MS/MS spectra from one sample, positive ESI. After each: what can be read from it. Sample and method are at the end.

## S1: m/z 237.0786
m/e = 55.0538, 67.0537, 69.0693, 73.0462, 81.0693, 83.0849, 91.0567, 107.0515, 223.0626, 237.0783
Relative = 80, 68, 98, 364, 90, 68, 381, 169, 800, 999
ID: Reads as siloxane background ion. tR 7.6 min.

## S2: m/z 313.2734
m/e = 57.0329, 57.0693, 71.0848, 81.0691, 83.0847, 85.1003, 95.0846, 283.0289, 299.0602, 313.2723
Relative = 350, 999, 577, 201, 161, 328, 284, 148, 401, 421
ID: Tentatively the lipid MG 16:0 (C19H38O4, [M+H-H2O]+). tR 7.7 min.
Peak assignments: 313.2723 C19H37O3+ (precursor) | 95.0846 C7H11+ | 85.1003 C6H13+ | 83.0847 C6H11+ | 81.0691 C6H9+ | 71.0848 C5H11+ | 57.0693 C4H9+ | 57.0329 C3H5O+

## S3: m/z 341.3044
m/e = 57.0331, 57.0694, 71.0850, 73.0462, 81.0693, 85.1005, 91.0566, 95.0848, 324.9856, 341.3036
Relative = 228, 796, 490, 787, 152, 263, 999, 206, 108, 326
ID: Composition C21H41O3+; not identified further. Likely class: Glycerolipids. tR 7.8 min.
Peak assignments: 341.3036 C21H41O3+ (precursor) | 95.0848 C7H11+ | 85.1005 C6H13+ | 81.0693 C6H9+ | 71.0850 C5H11+ | 57.0694 C4H9+ | 57.0331 C3H5O+

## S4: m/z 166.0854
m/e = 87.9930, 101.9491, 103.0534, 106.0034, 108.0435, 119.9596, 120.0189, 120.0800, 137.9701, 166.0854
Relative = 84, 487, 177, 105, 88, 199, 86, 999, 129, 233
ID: Tentatively Phenylalanine, NC(Cc1ccccc1)C(=O)O (C9H11NO2, [M+H]+). tR 7.6 min.
Ranked candidates for C9H11NO2 [M+H]+: 0.59 Phenylalanine, NC(Cc1ccccc1)C(=O)O | 0.41 other
Peak assignments: 166.0854 C9H12NO2+ (precursor) | 120.0800 C8H10N+ loss of CH2O2 | 108.0435 C6H6NO+ loss of C3H6O | 103.0534 C8H7+ loss of CH5NO2

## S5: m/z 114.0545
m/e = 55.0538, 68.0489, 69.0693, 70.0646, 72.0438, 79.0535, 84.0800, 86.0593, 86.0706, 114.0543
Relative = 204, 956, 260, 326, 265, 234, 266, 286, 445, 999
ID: Ion C5H8NO2+, likely [M+H]+ of C5H7NO2; structure open. tR 7.7 min.
Peak assignments: 114.0543 C5H8NO2+ (precursor) | 86.0593 C4H8NO+ loss of CO | 72.0438 C3H6NO+ loss of C2H2O | 70.0646 C4H8N+ loss of CO2 | 68.0489 C4H6N+ loss of CH2O2 | 55.0538 C4H7+ loss of CHNO2

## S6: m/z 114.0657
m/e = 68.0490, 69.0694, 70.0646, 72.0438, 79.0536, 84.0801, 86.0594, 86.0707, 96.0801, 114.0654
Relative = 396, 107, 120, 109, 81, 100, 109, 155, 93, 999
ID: Ion C4H8N3O+, likely [M+H]+ of C4H7N3O; structure open. tR 7.8 min.

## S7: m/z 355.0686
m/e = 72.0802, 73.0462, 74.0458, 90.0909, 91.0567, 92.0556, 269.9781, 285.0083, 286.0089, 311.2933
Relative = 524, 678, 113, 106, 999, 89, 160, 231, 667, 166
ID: Reads as metal adduct ion. A better scan would help confirm this. tR 7.6 min.

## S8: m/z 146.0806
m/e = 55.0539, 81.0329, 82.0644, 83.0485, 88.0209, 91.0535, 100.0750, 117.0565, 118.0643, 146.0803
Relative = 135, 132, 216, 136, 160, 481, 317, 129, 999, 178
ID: Ion formula probably C6H12NO3+. Much of the strong signal is not assigned to this ion. tR 7.7 min.

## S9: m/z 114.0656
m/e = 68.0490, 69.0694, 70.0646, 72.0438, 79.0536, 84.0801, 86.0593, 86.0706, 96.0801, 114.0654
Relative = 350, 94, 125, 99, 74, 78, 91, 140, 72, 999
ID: Ion C4H8N3O+, likely [M+H]+ of C4H7N3O; structure open. tR 7.6 min.

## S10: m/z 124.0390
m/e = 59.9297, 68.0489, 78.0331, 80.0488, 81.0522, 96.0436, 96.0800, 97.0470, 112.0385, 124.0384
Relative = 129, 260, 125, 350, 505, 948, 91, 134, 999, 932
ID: Ion C6H6NO2+, likely [M+H]+ of C6H5NO2; structure open. tR 7.7 min.
Peak assignments: 124.0384 C6H6NO2+ (precursor) | 96.0436 C5H6NO+ loss of CO | 80.0488 C5H6N+ loss of CO2 | 78.0331 C5H4N+ loss of CH2O2 | 68.0489 C4H6N+ loss of C2O2

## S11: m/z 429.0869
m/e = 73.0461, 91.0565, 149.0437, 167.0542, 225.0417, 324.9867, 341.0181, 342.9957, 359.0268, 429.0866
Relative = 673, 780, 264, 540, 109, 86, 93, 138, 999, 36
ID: Reads as siloxane background ion. tR 7.6 min.

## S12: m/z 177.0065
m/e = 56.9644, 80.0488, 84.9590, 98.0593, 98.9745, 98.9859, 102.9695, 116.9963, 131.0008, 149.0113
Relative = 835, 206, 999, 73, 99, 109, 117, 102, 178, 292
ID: Reads as calcium adduct ion (CaC4H9O5+). tR 7.6 min.

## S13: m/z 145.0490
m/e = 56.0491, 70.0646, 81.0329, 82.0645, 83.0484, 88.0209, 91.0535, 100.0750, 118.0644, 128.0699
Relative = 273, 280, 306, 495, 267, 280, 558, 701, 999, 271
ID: Losses from the precursor: CH2O2 + H2O to 81.0329. Small ions: 91.0535 C7H7+, 83.0484 C5H7O+, 82.0645 C5H8N+, 81.0329 C5H5O+. Commonly read as 91.0535 (benzyl or tropylium), though other structures fit. No formula scored well. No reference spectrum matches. tR 7.6 min.

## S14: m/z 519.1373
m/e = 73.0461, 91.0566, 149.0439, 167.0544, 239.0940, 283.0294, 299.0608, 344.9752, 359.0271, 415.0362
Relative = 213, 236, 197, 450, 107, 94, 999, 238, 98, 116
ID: Reads as siloxane background ion. tR 7.7 min.

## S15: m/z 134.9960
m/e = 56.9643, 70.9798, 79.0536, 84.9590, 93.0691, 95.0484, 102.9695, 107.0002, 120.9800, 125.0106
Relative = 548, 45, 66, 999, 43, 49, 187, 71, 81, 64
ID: Reads as calcium adduct ion (CaC2H7O4+). tR 7.6 min.

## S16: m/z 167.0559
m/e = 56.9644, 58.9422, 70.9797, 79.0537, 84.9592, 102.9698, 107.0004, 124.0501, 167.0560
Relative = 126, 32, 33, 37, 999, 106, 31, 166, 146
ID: Ion formula probably C6H7N4O2+. The call may need more than this one scan. Much of the strong signal is not assigned to this ion. tR 7.7 min.

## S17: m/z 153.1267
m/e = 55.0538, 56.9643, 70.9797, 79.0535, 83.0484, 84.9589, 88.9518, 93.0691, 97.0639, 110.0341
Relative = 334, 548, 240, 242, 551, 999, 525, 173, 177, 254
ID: Ion C10H17O+, likely [M+H]+ of C10H16O; structure open. Much of the strong signal is not assigned to this ion. tR 7.7 min.

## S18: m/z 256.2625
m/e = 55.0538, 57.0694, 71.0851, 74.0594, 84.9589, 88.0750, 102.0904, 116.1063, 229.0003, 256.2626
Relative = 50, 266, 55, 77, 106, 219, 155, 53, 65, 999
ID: Likely Palmitamide, CCCCCCCCCCCCCCCC(N)=O or a close isomer (C16H33NO, [M+H]+). Likely class: Fatty Acyls. tR 7.7 min.
Ranked candidates for C16H33NO [M+H]+: 0.44 Palmitamide, CCCCCCCCCCCCCCCC(N)=O | 0.56 other
Peak assignments: 256.2626 C16H34NO+ (precursor) | 116.1063 C6H14NO+ | 102.0904 C5H12NO+ | 88.0750 C4H10NO+ | 74.0594 C3H8NO+ | 71.0851 C5H11+ | 57.0694 C4H9+ | 55.0538 C4H7+

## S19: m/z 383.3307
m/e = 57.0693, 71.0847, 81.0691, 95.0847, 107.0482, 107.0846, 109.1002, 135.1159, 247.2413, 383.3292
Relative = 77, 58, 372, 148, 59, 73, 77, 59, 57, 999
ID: Small ions: 135.1159 C10H15+, 109.1002 C8H13+, 107.0846 C8H11+, 107.0482 C7H7O+, 95.0847 C7H11+, 81.0691 C6H9+, 71.0847 C5H11+, 57.0693 C4H9+. No formula scored well. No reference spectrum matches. tR 7.7 min.

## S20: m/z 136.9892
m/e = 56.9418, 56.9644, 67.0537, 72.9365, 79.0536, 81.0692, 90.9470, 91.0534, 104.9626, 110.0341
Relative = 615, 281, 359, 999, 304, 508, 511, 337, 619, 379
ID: Reads as iron adduct ion (FeC2H9O3+). tR 7.7 min.

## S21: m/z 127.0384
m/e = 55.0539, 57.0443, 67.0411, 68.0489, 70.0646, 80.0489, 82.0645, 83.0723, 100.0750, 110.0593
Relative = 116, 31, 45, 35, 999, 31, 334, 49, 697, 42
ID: Small ions: 55.0539 C4H7+. No formula scored well. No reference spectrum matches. tR 7.7 min.

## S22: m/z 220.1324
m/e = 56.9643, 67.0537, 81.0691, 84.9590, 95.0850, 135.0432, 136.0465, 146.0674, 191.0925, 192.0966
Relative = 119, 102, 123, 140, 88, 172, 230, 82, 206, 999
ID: Composition C13H18NO2+; not identified further. Much of the strong signal is not assigned to this ion. tR 7.7 min.

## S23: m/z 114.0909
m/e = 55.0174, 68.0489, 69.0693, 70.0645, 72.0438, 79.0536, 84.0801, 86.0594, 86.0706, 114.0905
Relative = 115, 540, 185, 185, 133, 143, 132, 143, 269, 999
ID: Ion C6H12NO+, likely [M+H]+ of C6H11NO; structure open. tR 7.6 min.
Ranked candidates for C6H11NO [M+H]+: 0.33 Caprolactam, OC1=NCCCCC1 | 0.05 2-imino-4-methylpentanal, CC(C)CC(=N)C=O | 0.05 2-iminohexanal, CCCCC(=N)C=O | 0.57 other
Peak assignments: 114.0905 C6H12NO+ (precursor) | 86.0594 C4H8NO+ loss of C2H4 | 84.0801 C5H10N+ loss of CH2O | 79.0536 C6H7+ loss of H2O + NH3 | 72.0438 C3H6NO+ loss of C3H6 | 70.0645 C4H8N+ loss of C2H4O | 69.0693 C5H9+ loss of CH3NO | 68.0489 C4H6N+ loss of C2H6O | 55.0174 C3H3O+ loss of C3H9N

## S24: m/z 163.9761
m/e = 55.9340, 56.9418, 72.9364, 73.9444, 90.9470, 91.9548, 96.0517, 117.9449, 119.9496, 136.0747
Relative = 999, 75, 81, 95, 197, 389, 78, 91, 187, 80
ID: Reads as inorganic or metal-containing ion. tR 7.6 min.

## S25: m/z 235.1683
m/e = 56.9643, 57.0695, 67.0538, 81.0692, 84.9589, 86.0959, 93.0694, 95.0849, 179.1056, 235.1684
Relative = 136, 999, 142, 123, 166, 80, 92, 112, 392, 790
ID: [M+H]+ of C15H22O2; a weak lead is 3,5-Ditert-butyl-4-hydroxybenzaldehyde, CC(C)(C)c1cc(C=O)cc(C(C)(C)C)c1O or something close to it. tR 7.7 min.
Ranked candidates for C15H22O2 [M+H]+: 0.36 3,5-Ditert-butyl-4-hydroxybenzaldehyde, CC(C)(C)c1cc(C=O)cc(C(C)(C)C)c1O | 0.12 3,5-Di-tert-butylsalicylaldehyde, CC(C)(C)c1cc(C=O)c(O)c(C(C)(C)C)c1 | 0.52 other
Peak assignments: 235.1684 C15H23O2+ (precursor) | 179.1056 C11H15O2+ loss of C4H8 | 95.0849 C7H11+ | 93.0694 C7H9+ | 81.0692 C6H9+ | 67.0538 C5H7+ | 57.0695 C4H9+

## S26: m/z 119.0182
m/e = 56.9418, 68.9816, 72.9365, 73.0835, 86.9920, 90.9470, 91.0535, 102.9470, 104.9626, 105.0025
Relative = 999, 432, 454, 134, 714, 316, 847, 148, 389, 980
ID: Reads as inorganic or metal-containing ion. tR 7.6 min.

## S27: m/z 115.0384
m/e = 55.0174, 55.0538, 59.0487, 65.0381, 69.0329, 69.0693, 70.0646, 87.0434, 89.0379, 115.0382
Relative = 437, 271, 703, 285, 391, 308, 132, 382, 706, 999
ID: Losses from the precursor: CO to 87.0434, CH2O2 to 69.0329, C2H4O2 to 55.0174. Small ions: 87.0434 C4H7O2+, 69.0329 C4H5O+, 65.0381 C5H5+, 59.0487 C3H7O+, 55.0538 C4H7+, 55.0174 C3H3O+. No formula scored well. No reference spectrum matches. tR 7.7 min.

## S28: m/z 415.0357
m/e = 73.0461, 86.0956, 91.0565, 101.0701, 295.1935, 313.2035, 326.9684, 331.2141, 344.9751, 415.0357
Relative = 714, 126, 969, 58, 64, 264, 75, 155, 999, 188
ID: Small ions: 101.0701 C4H9N2O+, 86.0956 C5H12N+. No formula scored well. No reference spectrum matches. tR 7.6 min.

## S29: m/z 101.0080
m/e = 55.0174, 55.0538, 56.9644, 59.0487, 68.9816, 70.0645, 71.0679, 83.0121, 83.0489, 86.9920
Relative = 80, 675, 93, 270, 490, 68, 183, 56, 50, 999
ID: Reads as magnesium adduct ion (MgC2H5O3+). tR 7.7 min.

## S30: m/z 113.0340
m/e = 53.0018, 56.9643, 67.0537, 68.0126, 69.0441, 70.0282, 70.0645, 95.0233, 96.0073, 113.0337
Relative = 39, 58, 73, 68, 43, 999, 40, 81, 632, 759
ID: Tentatively Uracil, O=c1cc[nH]c(=O)[nH]1 (C4H4N2O2, [M+H]+). Likely class: Diazines. tR 7.7 min.
Ranked candidates for C4H4N2O2 [M+H]+: 0.61 Uracil, O=c1cc[nH]c(=O)[nH]1 | 0.39 other
Peak assignments: 113.0337 C4H5N2O2+ (precursor) | 96.0073 C4H2NO2+ loss of NH3 | 95.0233 C4H3N2O+ loss of H2O | 70.0282 C3H4NO+ loss of HNCO | 69.0441 C3H5N2+ loss of CO2 | 68.0126 C3H2NO+ loss of CH3NO

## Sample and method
Organism: Homo sapiens
MS platform: Orbitrap Fusion Lumos
Method: C18 HSS T3, positive mode
Material: plasma (NIST RM 8231 suite)
Extract: cold ethanol protein precipitation
Group: suite 3 material C
Study: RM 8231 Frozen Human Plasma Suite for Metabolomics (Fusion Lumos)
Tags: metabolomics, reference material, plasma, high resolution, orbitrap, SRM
